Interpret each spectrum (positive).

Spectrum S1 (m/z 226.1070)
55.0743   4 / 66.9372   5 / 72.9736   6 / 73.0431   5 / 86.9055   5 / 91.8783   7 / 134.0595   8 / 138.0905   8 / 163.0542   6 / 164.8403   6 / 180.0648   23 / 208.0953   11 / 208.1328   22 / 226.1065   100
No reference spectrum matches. Formula: undetermined. Losses from the precursor: H2O to 208.0953, C2H6O to 180.0648. Retention 553 s.

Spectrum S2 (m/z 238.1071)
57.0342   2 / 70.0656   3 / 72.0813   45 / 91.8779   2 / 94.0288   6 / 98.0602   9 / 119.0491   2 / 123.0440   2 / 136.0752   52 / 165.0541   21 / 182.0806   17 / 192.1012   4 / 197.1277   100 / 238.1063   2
C12H16NO4+; most likely C12H15NO4 as [M+H]+. No structure assigned. Likely class: Carboxylic acids and derivatives. Retention 571 s.
Chance of each structure for C12H15NO4 [M+H]+: 3-(4-hydroxyphenyl)-2-(propanoylamino)propanoic acid, CCC(=O)NC(Cc1ccc(O)cc1)C(=O)O, p=20%; something else, p=80%
Peak formulas, by exact mass: 72.0813: C4H10N+; 94.0288: C5H4NO+; 98.0602: C5H8NO+; 136.0752: C8H10NO+; 165.0541: C9H9O3+ (loss of C3H7NO); 182.0806: C9H12NO3+ (loss of C3H4O); 238.1063: C12H16NO4+ (precursor)

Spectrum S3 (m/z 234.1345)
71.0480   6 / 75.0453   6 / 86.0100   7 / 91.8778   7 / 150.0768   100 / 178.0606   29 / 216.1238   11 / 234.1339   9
Tentative composition C11H16N5O+. Retention 587 s.
Peak formulas, by exact mass: 150.0768: C6H8N5+ (loss of C5H8O); 216.1238: C11H14N5+ (loss of H2O); 234.1339: C11H16N5O+ (precursor)

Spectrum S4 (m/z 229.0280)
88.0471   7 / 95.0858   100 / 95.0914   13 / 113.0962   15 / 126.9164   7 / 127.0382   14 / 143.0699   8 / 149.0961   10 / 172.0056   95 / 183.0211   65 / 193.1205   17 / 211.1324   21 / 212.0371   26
C8H9N2O4S+; most likely C8H8N2O4S as [M+H]+. No structure assigned. Retention 601 s.

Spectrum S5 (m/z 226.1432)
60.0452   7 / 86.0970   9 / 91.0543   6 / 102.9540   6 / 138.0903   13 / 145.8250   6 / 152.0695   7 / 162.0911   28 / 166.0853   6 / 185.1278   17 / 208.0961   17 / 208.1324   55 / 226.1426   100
C12H20NO3+; most likely C12H19NO3 as [M+H]+. No structure assigned. Retention 633 s.
Peak formulas, by exact mass: 60.0452: C2H6NO+; 86.0970: C5H12N+; 91.0543: C7H7+; 138.0903: C8H12NO+ (loss of C4H8O2); 152.0695: C8H10NO2+ (loss of C4H10O); 162.0911: C10H12NO+ (loss of C2H8O2); 166.0853: C9H12NO2+ (loss of C3H8O); 208.1324: C12H18NO2+ (loss of H2O); 226.1426: C12H20NO3+ (precursor)

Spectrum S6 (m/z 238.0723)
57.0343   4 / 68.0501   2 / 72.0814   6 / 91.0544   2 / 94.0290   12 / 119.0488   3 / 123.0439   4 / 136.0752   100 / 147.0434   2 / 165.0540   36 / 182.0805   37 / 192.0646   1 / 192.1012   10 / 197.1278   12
Tentative composition C11H12NO5+. This scan alone may not settle the call. Retention 639 s.
Peak formulas, by exact mass: 57.0343: C3H5O+; 94.0290: C5H4NO+; 136.0752: C8H10NO+; 165.0540: C9H9O3+ (loss of C2H3NO2); 182.0805: C9H12NO3+ (loss of C2O2)

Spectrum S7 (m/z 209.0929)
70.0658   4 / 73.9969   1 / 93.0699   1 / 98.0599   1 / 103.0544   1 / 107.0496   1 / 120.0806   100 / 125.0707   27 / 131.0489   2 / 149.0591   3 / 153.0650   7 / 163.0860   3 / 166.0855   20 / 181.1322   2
Tentatively N-carbamoylphenylalanine, NC(=O)NC(Cc1ccccc1)C(=O)O (C10H12N2O3, [M+H]+). Likely class: Carboxylic acids and derivatives. Retention 717 s.
Chance of each structure for C10H12N2O3 [M+H]+: N-carbamoylphenylalanine, NC(=O)NC(Cc1ccccc1)C(=O)O, p=69%; something else, p=31%
Peak formulas, by exact mass: 120.0806: C8H10N+ (loss of C2H3NO3); 125.0707: C6H9N2O+ (loss of C4H4O2); 153.0650: C7H9N2O2+ (loss of C3H4O); 166.0855: C9H12NO2+ (loss of HNCO)

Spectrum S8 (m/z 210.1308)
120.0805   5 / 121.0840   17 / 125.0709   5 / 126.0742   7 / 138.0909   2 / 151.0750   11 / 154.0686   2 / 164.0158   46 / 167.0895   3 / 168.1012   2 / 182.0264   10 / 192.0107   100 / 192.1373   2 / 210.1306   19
Tentative composition C11H17N2O2+. The selected precursor is its M+1 isotope peak. Retention 729 s.

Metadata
Sample origin: Streptomyces coelicolor
Instrument: Diones UltiMate 3000
Preparation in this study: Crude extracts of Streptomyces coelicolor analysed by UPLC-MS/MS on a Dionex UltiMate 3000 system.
Title: Streptomyces data August 2019
Tags: Streptomyces
MassIVE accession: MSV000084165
